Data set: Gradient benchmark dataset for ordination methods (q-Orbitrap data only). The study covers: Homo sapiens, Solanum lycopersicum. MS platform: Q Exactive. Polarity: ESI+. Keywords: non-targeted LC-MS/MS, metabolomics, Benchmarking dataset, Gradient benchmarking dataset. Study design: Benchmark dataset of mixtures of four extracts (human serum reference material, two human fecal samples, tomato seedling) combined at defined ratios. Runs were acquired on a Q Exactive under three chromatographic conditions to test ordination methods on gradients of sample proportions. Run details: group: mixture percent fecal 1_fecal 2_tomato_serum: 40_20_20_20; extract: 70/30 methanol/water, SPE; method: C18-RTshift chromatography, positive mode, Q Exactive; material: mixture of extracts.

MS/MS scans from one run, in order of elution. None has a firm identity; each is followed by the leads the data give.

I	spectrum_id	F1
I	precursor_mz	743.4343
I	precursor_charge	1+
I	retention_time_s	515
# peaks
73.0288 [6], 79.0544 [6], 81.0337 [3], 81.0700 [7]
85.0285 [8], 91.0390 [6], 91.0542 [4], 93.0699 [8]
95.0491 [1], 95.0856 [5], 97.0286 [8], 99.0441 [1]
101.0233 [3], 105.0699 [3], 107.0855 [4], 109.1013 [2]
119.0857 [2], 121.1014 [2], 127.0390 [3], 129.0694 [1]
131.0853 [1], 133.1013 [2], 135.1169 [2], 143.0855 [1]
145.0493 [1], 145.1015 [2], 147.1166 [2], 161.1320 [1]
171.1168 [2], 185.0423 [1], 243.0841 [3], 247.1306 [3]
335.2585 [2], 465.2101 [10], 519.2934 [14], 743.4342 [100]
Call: C40H64NaO11+; most likely C40H64O11 as [M+Na]+. No structure assigned. Confidence 0.78.
Peak assignments: m/z 73.0288 C3H5O2+ | m/z 79.0544 C6H7+ | m/z 81.0337 C5H5O+ | m/z 81.0700 C6H9+ | m/z 85.0285 C4H5O2+ | m/z 91.0390 C3H7O3+ | m/z 91.0542 C7H7+ | m/z 93.0699 C7H9+ | m/z 95.0491 C6H7O+ | m/z 95.0856 C7H11+ | m/z 97.0286 C5H5O2+ | m/z 99.0441 C5H7O2+ | m/z 101.0233 C4H5O3+ | m/z 105.0699 C8H9+ | m/z 107.0855 C8H11+ | m/z 109.1013 C8H13+ | m/z 119.0857 C9H11+ | m/z 127.0390 C6H7O3+ | m/z 129.0694 C10H9+ | m/z 131.0853 C10H11+ | m/z 143.0855 C11H11+ | m/z 145.0493 C6H9O4+ | m/z 145.1015 C11H13+ | m/z 147.1166 C11H15+ | m/z 161.1320 C12H17+ | m/z 171.1168 C13H15+ | m/z 185.0423 C6H10NaO5+ | m/z 243.0841 C9H16NaO6+ | m/z 247.1306 C13H20NaO3+ | m/z 335.2585 C21H35O3+ | m/z 465.2101 C22H34NaO9+ | m/z 519.2934 C27H44NaO8+ | m/z 743.4342 precursor

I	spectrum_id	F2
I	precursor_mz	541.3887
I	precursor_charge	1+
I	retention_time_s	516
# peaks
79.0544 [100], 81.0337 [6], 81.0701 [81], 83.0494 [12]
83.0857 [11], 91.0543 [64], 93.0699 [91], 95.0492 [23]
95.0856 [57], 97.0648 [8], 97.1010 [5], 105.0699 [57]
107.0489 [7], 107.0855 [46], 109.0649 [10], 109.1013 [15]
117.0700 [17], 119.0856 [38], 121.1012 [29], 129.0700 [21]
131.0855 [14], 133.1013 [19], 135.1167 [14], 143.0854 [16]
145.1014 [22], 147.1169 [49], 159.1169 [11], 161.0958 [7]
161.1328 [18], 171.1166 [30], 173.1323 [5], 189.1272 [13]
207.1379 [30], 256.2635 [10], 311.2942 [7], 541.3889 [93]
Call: Best ion formula, uncertain: C34H53O5+.
Peak assignments: m/z 79.0544 C6H7+ | m/z 81.0337 C5H5O+ | m/z 81.0701 C6H9+ | m/z 83.0494 C5H7O+ | m/z 83.0857 C6H11+ | m/z 91.0543 C7H7+ | m/z 93.0699 C7H9+ | m/z 95.0492 C6H7O+ | m/z 95.0856 C7H11+ | m/z 97.0648 C6H9O+ | m/z 97.1010 C7H13+ | m/z 105.0699 C8H9+ | m/z 107.0489 C7H7O+ | m/z 107.0855 C8H11+ | m/z 109.0649 C7H9O+ | m/z 109.1013 C8H13+ | m/z 117.0700 C9H9+ | m/z 119.0856 C9H11+ | m/z 129.0700 C10H9+ | m/z 131.0855 C10H11+ | m/z 143.0854 C11H11+ | m/z 145.1014 C11H13+ | m/z 147.1169 C11H15+ | m/z 159.1169 C12H15+ | m/z 161.0958 C11H13O+ | m/z 161.1328 C12H17+ | m/z 171.1166 C13H15+ | m/z 173.1323 C13H17+ | m/z 189.1272 C13H17O+ | m/z 207.1379 C13H19O2+ | m/z 311.2942 C20H39O2+ | m/z 541.3889 precursor

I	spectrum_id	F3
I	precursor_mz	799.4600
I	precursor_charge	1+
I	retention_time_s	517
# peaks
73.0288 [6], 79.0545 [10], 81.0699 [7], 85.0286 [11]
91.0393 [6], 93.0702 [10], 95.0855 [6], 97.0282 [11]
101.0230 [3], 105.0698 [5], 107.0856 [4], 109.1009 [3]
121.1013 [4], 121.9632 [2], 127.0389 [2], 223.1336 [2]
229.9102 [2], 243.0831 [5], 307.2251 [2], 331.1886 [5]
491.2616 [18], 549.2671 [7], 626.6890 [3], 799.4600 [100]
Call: C43H68NaO12+; most likely C43H68O12 as [M+Na]+. No structure assigned. This ion alone may not settle the call. Confidence 0.76.
Peak assignments: m/z 73.0288 C3H5O2+ | m/z 79.0545 C6H7+ | m/z 81.0699 C6H9+ | m/z 85.0286 C4H5O2+ | m/z 91.0393 C3H7O3+ | m/z 93.0702 C7H9+ | m/z 95.0855 C7H11+ | m/z 97.0282 C5H5O2+ | m/z 101.0230 C4H5O3+ | m/z 105.0698 C8H9+ | m/z 107.0856 C8H11+ | m/z 109.1009 C8H13+ | m/z 127.0389 C6H7O3+ | m/z 223.1336 C13H19O3+ | m/z 243.0831 C9H16NaO6+ | m/z 307.2251 C17H32NaO3+ | m/z 331.1886 C18H28NaO4+ | m/z 491.2616 C25H40NaO8+ | m/z 549.2671 C27H42NaO10+ | m/z 799.4600 precursor

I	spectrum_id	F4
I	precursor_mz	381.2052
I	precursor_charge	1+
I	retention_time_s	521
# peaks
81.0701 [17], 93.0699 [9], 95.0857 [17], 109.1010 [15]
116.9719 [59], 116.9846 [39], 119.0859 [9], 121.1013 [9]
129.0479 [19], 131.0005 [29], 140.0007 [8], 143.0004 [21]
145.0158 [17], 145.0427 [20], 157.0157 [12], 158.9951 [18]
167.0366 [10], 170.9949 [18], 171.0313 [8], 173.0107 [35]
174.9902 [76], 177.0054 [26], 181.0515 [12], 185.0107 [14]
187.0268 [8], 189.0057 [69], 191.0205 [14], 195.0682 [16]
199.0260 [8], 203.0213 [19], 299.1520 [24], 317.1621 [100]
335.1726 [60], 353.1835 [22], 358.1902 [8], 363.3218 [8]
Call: Low-mass fragments fit 119.0859 C9H11+, 109.1010 C8H13+, 95.0857 C7H11+, 93.0699 C7H9+, 81.0701 C6H9+. Formula: undetermined. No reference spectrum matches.

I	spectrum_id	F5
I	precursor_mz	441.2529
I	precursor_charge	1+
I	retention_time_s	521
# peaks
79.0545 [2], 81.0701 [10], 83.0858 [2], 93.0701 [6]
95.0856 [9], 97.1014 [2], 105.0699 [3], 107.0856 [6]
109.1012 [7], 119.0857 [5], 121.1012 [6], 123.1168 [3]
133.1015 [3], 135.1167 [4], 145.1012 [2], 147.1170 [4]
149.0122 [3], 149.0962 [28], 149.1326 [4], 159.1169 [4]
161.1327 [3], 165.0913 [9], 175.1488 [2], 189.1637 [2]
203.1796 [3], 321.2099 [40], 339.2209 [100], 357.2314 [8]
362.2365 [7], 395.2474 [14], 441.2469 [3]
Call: Losses from the precursor: CH2O2 to 395.2474. Low-mass fragments fit 165.0913 C10H13O2+, 149.0962 C10H13O+, 109.1012 C8H13+, 107.0856 C8H11+, 95.0856 C7H11+, 93.0701 C7H9+, 81.0701 C6H9+. Tentative formulas, best first: C21H37N4O4S+ (score 0.23, explains 100%); C20H43O6P2+ (score 0.23, explains 96%). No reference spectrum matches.

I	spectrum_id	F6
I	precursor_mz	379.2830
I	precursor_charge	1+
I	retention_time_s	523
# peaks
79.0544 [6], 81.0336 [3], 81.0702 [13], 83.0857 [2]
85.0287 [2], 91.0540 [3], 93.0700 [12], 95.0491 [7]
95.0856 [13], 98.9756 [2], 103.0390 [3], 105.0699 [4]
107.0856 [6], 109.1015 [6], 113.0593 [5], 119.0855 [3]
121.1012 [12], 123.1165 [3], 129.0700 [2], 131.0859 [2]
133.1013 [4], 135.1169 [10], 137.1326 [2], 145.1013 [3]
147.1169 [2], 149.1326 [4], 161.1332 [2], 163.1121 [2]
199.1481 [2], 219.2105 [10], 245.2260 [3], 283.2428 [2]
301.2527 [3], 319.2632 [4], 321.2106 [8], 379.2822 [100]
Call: Low-mass fragments fit 163.1121 C11H15O+, 149.1326 C11H17+, 147.1169 C11H15+, 145.1013 C11H13+, 137.1326 C10H17+, 131.0859 C10H11+, 129.0700 C10H9+, 119.0855 C9H11+, 113.0593 C6H9O2+, 109.1015 C8H13+, 107.0856 C8H11+, 105.0699 C8H9+, 103.0390 C4H7O3+, 95.0856 C7H11+, 95.0491 C6H7O+, 93.0700 C7H9+, 91.0540 C7H7+, 85.0287 C4H5O2+, 83.0857 C6H11+, 81.0702 C6H9+, 81.0336 C5H5O+, 79.0544 C6H7+. Formula: undetermined. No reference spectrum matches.

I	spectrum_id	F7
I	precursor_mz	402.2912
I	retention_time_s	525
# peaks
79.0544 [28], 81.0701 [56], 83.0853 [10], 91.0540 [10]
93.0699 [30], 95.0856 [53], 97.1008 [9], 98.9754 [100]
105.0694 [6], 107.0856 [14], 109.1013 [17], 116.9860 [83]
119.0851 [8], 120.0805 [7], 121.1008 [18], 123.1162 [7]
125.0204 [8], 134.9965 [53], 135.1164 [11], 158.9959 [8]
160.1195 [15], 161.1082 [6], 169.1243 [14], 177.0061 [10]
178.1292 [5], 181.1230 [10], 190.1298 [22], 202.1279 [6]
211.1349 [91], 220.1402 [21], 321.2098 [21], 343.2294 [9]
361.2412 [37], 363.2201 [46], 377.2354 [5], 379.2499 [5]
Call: Low-mass fragments fit 120.0805 C8H10N+, 119.0851 C9H11+, 109.1013 C8H13+, 107.0856 C8H11+, 105.0694 C8H9+, 97.1008 C7H13+, 95.0856 C7H11+, 93.0699 C7H9+, 91.0540 C7H7+, 83.0853 C6H11+, 81.0701 C6H9+, 79.0544 C6H7+. Formula: undetermined. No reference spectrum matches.

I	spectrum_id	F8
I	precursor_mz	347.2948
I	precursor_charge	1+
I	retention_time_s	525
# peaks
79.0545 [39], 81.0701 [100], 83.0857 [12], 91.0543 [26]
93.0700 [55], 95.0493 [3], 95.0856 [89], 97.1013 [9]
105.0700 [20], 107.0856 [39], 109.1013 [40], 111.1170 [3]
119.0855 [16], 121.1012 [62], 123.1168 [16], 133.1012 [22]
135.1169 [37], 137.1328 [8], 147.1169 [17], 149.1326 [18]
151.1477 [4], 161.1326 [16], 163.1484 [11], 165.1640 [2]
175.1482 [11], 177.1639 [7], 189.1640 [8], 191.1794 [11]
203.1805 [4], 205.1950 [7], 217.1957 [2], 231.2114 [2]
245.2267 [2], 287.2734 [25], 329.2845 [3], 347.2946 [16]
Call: Tentatively the lipid FA 23:4 (C23H38O2, [M+H]+). Confidence 0.69.
Peak assignments: m/z 79.0545 C6H7+ | m/z 81.0701 C6H9+ | m/z 83.0857 C6H11+ | m/z 91.0543 C7H7+ | m/z 93.0700 C7H9+ | m/z 95.0856 C7H11+ | m/z 97.1013 C7H13+ | m/z 105.0700 C8H9+ | m/z 107.0856 C8H11+ | m/z 109.1013 C8H13+ | m/z 119.0855 C9H11+ | m/z 137.1328 C10H17+ | m/z 147.1169 C11H15+ | m/z 149.1326 C11H17+ | m/z 151.1477 C11H19+ | m/z 161.1326 C12H17+ | m/z 163.1484 C12H19+ | m/z 175.1482 C13H19+ | m/z 177.1639 C13H21+ | m/z 189.1640 C14H21+ | m/z 191.1794 C14H23+ | m/z 205.1950 C15H25+ | m/z 287.2734 C21H35+ | m/z 347.2946 precursor

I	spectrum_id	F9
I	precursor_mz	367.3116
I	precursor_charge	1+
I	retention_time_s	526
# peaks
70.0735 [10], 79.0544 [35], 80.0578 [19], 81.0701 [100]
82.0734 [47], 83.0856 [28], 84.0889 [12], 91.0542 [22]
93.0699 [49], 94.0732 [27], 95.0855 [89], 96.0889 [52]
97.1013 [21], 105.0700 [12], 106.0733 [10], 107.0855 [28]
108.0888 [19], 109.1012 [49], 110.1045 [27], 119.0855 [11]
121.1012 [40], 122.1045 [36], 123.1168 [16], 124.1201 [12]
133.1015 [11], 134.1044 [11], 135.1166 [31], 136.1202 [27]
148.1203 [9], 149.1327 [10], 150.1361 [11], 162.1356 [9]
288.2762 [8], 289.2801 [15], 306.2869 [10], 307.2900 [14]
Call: Losses from the precursor: C2H4O2 to 307.2900. Low-mass fragments fit 149.1327 C11H17+, 119.0855 C9H11+, 109.1012 C8H13+, 107.0855 C8H11+, 105.0700 C8H9+, 97.1013 C7H13+, 95.0855 C7H11+, 93.0699 C7H9+, 91.0542 C7H7+, 83.0856 C6H11+, 81.0701 C6H9+, 79.0544 C6H7+. Formula: undetermined. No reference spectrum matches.

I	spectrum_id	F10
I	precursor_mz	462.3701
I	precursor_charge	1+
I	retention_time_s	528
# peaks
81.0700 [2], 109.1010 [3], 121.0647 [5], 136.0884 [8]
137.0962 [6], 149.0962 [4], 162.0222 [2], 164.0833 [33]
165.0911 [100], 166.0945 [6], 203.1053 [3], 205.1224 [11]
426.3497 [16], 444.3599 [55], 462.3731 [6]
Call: Losses from the precursor: H2O to 444.3599, 2 H2O to 426.3497. Tentative formulas, best first: C27H48N3O3+ (score 0.67, explains 84%); C25H53NO4P+ (score 0.12, explains 90%). The first would be C27H47N3O3 as [M+H]+. Under C27H48N3O3+: assigned ions: 444.3599 C27H46N3O2+, 205.1224 C13H17O2+, 165.0911 C10H13O2+, 137.0962 C9H13O+, 121.0647 C8H9O+. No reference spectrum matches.

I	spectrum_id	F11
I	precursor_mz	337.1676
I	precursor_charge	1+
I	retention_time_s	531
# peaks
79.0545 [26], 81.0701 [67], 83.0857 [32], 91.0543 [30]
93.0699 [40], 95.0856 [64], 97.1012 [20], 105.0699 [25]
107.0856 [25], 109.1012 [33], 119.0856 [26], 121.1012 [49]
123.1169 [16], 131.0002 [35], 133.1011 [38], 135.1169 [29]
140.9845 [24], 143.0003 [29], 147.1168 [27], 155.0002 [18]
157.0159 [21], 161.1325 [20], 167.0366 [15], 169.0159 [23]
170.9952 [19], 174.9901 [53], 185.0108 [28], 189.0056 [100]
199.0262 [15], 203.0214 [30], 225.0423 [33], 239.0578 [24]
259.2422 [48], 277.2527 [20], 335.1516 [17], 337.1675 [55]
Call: Reads as nickel adduct ion (NiC18H31O2+). A better scan would help confirm this. Confidence 0.93.

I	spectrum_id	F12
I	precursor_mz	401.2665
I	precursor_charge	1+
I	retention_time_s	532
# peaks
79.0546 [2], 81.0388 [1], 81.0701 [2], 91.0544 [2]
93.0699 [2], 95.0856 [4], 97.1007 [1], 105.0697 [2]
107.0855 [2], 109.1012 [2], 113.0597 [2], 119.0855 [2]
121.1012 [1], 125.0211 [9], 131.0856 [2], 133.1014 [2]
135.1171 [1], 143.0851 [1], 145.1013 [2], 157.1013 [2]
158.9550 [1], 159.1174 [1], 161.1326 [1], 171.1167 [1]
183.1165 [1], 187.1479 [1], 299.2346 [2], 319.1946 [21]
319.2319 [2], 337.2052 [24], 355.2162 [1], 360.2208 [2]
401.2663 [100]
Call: Ion formula C23H38NaO4+; adduct and structure open. This ion alone may not settle the call.

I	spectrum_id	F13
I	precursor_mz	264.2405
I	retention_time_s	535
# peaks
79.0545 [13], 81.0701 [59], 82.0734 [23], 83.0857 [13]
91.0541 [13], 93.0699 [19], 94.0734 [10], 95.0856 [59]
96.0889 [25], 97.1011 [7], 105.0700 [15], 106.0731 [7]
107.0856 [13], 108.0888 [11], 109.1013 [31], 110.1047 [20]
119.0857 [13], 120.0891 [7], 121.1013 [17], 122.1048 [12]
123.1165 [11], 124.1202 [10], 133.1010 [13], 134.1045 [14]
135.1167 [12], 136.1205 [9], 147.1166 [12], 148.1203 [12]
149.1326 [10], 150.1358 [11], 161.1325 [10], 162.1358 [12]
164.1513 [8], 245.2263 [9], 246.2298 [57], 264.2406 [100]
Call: Tentatively the lipid FA 18:2 (C18H32O2, [M+H-H2O]+). What was isolated is the M+1 isotope of that ion. Confidence 0.53.

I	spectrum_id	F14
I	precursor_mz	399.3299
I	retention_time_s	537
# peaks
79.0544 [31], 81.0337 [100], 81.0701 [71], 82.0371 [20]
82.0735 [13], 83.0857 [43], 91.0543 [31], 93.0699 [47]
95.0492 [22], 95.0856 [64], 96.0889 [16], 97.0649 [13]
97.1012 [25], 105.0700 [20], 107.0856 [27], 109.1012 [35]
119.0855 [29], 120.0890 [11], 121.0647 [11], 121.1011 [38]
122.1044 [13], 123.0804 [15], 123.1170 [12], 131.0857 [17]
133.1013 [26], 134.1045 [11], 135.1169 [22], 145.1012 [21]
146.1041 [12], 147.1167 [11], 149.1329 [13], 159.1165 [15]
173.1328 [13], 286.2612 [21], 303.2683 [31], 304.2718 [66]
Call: C23H44NO4+; most likely C23H40O4 as [M+NH4]+. No structure assigned. What was isolated is the M+1 isotope of that ion. Confidence 0.87.

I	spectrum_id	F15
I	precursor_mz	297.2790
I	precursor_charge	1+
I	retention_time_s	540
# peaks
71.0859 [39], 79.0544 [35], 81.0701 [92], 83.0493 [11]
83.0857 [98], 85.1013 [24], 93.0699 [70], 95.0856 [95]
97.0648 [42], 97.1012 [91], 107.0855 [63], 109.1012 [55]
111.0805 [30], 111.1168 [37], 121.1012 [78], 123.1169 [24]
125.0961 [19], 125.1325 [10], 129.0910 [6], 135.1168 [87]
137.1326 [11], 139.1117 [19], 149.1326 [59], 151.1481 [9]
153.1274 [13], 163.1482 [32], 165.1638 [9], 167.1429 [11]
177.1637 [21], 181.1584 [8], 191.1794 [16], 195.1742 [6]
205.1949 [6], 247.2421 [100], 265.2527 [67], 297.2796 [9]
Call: Tentatively the lipid FA 18:1 methyl ester (C19H36O2, [M+H]+). Confidence 0.63.
Peak assignments: m/z 71.0859 C5H11+ | m/z 79.0544 C6H7+ | m/z 81.0701 C6H9+ | m/z 83.0493 C5H7O+ | m/z 83.0857 C6H11+ | m/z 85.1013 C6H13+ | m/z 93.0699 C7H9+ | m/z 95.0856 C7H11+ | m/z 97.0648 C6H9O+ | m/z 97.1012 C7H13+ | m/z 107.0855 C8H11+ | m/z 109.1012 C8H13+ | m/z 111.0805 C7H11O+ | m/z 111.1168 C8H15+ | m/z 125.0961 C8H13O+ | m/z 125.1325 C9H17+ | m/z 129.0910 C7H13O2+ | m/z 137.1326 C10H17+ | m/z 139.1117 C9H15O+ | m/z 149.1326 C11H17+ | m/z 151.1481 C11H19+ | m/z 153.1274 C10H17O+ | m/z 163.1482 C12H19+ | m/z 165.1638 C12H21+ | m/z 167.1429 C11H19O+ | m/z 181.1584 C12H21O+ | m/z 195.1742 C13H23O+ | m/z 247.2421 C18H31+ | m/z 265.2527 C18H33O+ | m/z 297.2796 precursor

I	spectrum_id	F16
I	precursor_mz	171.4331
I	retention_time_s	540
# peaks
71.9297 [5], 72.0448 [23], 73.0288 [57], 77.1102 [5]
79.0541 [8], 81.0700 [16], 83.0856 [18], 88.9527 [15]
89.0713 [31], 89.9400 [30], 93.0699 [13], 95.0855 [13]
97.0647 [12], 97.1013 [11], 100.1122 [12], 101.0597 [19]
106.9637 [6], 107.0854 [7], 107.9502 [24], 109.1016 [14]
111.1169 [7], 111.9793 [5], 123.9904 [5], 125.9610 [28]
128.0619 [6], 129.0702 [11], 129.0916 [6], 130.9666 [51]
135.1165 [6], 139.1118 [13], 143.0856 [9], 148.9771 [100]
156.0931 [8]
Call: Formula: undetermined. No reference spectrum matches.
